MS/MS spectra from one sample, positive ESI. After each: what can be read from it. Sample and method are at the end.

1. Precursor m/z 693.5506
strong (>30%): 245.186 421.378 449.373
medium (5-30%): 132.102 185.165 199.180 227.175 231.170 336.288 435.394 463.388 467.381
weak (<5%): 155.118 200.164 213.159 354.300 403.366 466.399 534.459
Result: Low-mass fragments fit 132.102 C6H14NO2+. Tentative formulas, best first: C39H73N4O6+, score 0.13. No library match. It comes off at 867 s.

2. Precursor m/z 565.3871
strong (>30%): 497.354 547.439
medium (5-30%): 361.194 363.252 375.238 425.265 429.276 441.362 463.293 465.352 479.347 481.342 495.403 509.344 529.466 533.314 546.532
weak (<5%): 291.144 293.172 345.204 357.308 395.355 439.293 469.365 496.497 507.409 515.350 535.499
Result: Composition C36H53O5+; not identified further. This scan alone may not settle the call. Some main peaks are unassigned, so the spectrum may be mixed. It comes off at 866 s.

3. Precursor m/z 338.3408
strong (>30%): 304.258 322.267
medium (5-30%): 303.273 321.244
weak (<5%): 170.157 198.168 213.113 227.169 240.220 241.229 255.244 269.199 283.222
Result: Tentative composition C22H44NO+. This scan alone may not settle the call. Some main peaks are unassigned, so the spectrum may be mixed. It comes off at 870 s.

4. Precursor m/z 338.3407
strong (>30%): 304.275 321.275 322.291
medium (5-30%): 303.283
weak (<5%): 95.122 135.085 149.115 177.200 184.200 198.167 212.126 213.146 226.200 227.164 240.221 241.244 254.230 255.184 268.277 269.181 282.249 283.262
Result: Tentative composition C22H44NO+. This scan alone may not settle the call. Some main peaks are unassigned, so the spectrum may be mixed. It comes off at 860 s.

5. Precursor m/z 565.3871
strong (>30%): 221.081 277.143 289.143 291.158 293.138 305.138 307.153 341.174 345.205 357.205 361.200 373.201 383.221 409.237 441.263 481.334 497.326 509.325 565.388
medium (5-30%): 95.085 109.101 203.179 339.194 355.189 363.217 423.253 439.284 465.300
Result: C36H53O5+; most likely C36H52O5 as [M+H]+. No structure assigned. Likely class: Prenol lipids. It comes off at 866 s.
Annotated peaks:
  m/z 95.085 C7H11+
  m/z 109.101 C8H13+
  m/z 203.179 C15H23+
  m/z 221.081 C12H13O4+
  m/z 277.143 C16H21O4+
  m/z 289.143 C17H21O4+
  m/z 291.158 C17H23O4+
  m/z 293.138 C16H21O5+
  m/z 305.138 C17H21O5+
  m/z 307.153 C17H23O5+
  m/z 339.194 C22H27O3+
  m/z 341.174 C21H25O4+
  m/z 345.205 C21H29O4+
  m/z 355.189 C22H27O4+
  m/z 357.205 C22H29O4+
  m/z 361.200 C21H29O5+
  m/z 373.201 C22H29O5+
  m/z 383.221 C24H31O4+
  m/z 409.237 C26H33O4+
  m/z 423.253 C27H35O4+
  m/z 439.284 C28H39O4+
  m/z 441.263 C27H37O5+
  m/z 465.300 C30H41O4+
  m/z 497.326 C31H45O5+ (loss of C5H8)
  m/z 509.325 C32H45O5+ (loss of C4H8)
  m/z 565.388 precursor

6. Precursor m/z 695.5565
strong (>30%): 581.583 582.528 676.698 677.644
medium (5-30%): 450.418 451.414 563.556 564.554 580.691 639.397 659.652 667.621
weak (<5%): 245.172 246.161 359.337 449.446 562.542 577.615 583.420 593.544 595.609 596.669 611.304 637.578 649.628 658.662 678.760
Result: Likely inorganic or metal-containing ion. It comes off at 861 s.

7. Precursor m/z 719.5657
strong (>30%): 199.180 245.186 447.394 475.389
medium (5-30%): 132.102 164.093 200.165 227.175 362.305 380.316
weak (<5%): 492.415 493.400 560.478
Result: Low-mass fragments fit 164.093 C7H10N5+, 132.102 C6H14NO2+. Tentative formulas, best first: C41H75N4O6+, score 0.13. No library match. It comes off at 864 s.

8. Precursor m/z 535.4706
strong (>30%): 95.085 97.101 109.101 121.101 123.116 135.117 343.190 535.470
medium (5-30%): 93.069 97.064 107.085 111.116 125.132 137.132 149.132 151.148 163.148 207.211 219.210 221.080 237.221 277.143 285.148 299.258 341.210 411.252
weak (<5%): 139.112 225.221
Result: Low-mass fragments fit 163.148 C12H19+, 151.148 C11H19+, 149.132 C11H17+, 139.112 C9H15O+, 137.132 C10H17+, 135.117 C10H15+, 125.132 C9H17+, 123.116 C9H15+, 121.101 C9H13+, 111.116 C8H15+, 109.101 C8H13+, 107.085 C8H11+, 97.101 C7H13+, 97.064 C6H9O+, 95.085 C7H11+, 93.069 C7H9+. No formula scored well. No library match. It comes off at 864 s.

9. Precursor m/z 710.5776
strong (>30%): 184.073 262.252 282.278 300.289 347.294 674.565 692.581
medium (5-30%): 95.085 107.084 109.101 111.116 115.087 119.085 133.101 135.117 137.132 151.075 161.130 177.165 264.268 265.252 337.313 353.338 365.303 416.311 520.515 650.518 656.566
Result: Low-mass fragments fit 137.132 C10H17+, 135.117 C10H15+, 133.101 C10H13+, 119.085 C9H11+, 115.087 C5H11N2O+, 111.116 C8H15+, 109.101 C8H13+, 95.085 C7H11+. No formula scored well. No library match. It comes off at 860 s.

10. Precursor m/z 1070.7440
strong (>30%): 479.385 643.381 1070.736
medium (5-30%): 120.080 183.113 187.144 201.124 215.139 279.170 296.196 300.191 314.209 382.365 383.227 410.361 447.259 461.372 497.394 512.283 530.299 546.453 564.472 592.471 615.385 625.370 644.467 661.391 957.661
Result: Low-mass fragments fit 120.080 C8H10N+. Possible markers: 120.080 (phenylalanine immonium). No formula scored well. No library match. It comes off at 864 s.

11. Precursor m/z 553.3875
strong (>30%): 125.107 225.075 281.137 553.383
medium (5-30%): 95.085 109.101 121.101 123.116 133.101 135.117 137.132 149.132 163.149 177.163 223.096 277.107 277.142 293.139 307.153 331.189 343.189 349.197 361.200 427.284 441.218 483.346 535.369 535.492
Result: Low-mass fragments fit 149.132 C11H17+, 137.132 C10H17+, 135.117 C10H15+, 133.101 C10H13+, 125.107 C7H13N2+, 123.116 C9H15+, 121.101 C9H13+, 109.101 C8H13+, 95.085 C7H11+. No formula scored well. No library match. It comes off at 870 s.

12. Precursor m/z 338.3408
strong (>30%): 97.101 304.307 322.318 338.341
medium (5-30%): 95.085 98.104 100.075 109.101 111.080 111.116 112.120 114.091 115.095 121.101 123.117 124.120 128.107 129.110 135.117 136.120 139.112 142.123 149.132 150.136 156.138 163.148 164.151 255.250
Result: Composition C22H44NO+; not identified further. It comes off at 870 s.

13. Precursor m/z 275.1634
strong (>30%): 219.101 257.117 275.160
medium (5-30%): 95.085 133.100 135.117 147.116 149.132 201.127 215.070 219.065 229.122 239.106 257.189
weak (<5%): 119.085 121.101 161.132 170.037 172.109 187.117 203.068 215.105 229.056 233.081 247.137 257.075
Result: Neutral losses: C2H6O to 229.122, C4H8 to 219.101. Low-mass fragments fit 149.132 C11H17+, 147.116 C11H15+, 135.117 C10H15+, 133.100 C10H13+, 95.085 C7H11+. No formula scored well. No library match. It comes off at 870 s.

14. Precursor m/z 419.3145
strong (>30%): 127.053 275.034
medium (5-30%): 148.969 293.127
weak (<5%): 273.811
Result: Composition C26H43O4+; not identified further. This scan alone may not settle the call. Some main peaks are unassigned, so the spectrum may be mixed. It comes off at 870 s.

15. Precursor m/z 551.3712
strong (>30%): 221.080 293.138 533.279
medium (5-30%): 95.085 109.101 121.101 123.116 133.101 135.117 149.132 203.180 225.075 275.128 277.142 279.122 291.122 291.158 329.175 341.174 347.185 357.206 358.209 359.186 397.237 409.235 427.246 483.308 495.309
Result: Tentative composition C35H51O5+. Likely class: Prenol lipids. It comes off at 862 s.
Annotated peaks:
  m/z 95.085 C7H11+
  m/z 109.101 C8H13+
  m/z 121.101 C9H13+
  m/z 123.116 C9H15+
  m/z 133.101 C10H13+
  m/z 135.117 C10H15+
  m/z 149.132 C11H17+
  m/z 221.080 C12H13O4+
  m/z 225.075 C11H13O5+
  m/z 275.128 C16H19O4+
  m/z 277.142 C16H21O4+
  m/z 279.122 C15H19O5+
  m/z 291.122 C16H19O5+
  m/z 291.158 C17H23O4+
  m/z 293.138 C16H21O5+
  m/z 329.175 C20H25O4+
  m/z 341.174 C21H25O4+
  m/z 347.185 C20H27O5+
  m/z 357.206 C22H29O4+
  m/z 397.237 C25H33O4+
  m/z 409.235 C26H33O4+
  m/z 427.246 C26H35O5+
  m/z 483.308 C30H43O5+ (loss of C5H8)
  m/z 495.309 C31H43O5+ (loss of C4H8)
Ranked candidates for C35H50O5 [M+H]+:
  CC(C)=CCCC1(C)C(CC=C(C)C)CC2(CC=C(C)C)C(=O)C1(C(=O)C(C)C)C(=O)C1=C2OC(C)(C)C2OC12 (in silico) 0.06
  CC(C)=CCCC(C)=CCC12CC3C(C4OC4(C)C)C(CC=C(C)C)(C1=O)C(=O)C(C(=O)C(C)C)(C2=O)C3(C)C 0.04
  something else 0.90

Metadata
Source given for the study: soil microbial community
Acquired on: LTQ Orbitrap Velos Pro
Sample metadata: material: arid grassland soil; treatment: rewetting with water to 19% gravimetric water; time: 180 min after wet-up; method: LC-MS/MS positive mode, reversed-phase lipidomics
Project: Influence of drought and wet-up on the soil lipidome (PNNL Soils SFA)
Keywords: soil lipidomics, drought, wet-up
